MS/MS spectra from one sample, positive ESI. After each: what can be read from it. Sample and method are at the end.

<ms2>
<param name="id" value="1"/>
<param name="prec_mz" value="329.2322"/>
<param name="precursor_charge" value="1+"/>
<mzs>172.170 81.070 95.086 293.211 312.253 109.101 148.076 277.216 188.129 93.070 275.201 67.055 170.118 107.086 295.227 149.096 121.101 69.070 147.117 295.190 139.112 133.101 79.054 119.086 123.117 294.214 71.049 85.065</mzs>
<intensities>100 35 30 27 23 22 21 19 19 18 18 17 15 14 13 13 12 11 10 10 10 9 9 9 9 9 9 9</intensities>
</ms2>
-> Ion formula C18H33O5+; adduct and structure open. (p = 1.00). Elutes at 227 s.
Peak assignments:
  295.190 C17H27O4+ loss of CH6O
  293.211 C18H29O3+ loss of 2 H2O
  275.201 C18H27O2+ loss of 3 H2O
  149.096 C10H13O+
  147.117 C11H15+
  139.112 C9H15O+
  133.101 C10H13+
  123.117 C9H15+
  121.101 C9H13+
  119.086 C9H11+
  109.101 C8H13+
  107.086 C8H11+
  95.086 C7H11+
  93.070 C7H9+
  85.065 C5H9O+
  81.070 C6H9+
  79.054 C6H7+
  71.049 C4H7O+
  69.070 C5H9+
  67.055 C5H7+

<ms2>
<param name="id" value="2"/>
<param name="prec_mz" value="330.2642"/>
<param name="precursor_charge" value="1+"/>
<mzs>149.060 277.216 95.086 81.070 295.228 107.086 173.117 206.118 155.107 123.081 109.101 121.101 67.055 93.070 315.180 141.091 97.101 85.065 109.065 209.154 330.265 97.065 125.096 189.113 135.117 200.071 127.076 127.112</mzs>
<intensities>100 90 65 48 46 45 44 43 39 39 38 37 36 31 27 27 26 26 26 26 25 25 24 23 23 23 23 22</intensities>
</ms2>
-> Likely formula C18H32O4 ([M+NH4]+, ion C18H36NO4+). (p = 0.83). Elutes at 234 s.
Peak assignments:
  330.265 precursor
  295.228 C18H31O3+ loss of H2O + NH3
  277.216 C18H29O2+ loss of 2 H2O + NH3
  189.113 C9H17O4+
  173.117 C9H17O3+
  155.107 C9H15O2+
  149.060 C9H9O2+
  141.091 C8H13O2+
  135.117 C10H15+
  127.112 C8H15O+
  127.076 C7H11O2+
  125.096 C8H13O+
  123.081 C8H11O+
  121.101 C9H13+
  109.101 C8H13+
  109.065 C7H9O+
  107.086 C8H11+
  97.101 C7H13+
  97.065 C6H9O+
  95.086 C7H11+
  93.070 C7H9+
  85.065 C5H9O+
  81.070 C6H9+
  67.055 C5H7+

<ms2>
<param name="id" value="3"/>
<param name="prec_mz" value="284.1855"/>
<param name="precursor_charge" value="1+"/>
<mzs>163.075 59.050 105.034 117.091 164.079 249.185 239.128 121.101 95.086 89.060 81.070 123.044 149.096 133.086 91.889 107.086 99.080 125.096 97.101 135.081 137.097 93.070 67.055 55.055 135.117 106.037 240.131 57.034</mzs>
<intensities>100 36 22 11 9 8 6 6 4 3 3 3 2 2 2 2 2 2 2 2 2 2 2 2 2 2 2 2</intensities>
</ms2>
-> Best ion formula, uncertain: C15H26NO4+. Much of the strong signal is not assigned to this ion. Elutes at 235 s.

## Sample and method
Source: Homo sapiens
Instrument: Q Exactive
Study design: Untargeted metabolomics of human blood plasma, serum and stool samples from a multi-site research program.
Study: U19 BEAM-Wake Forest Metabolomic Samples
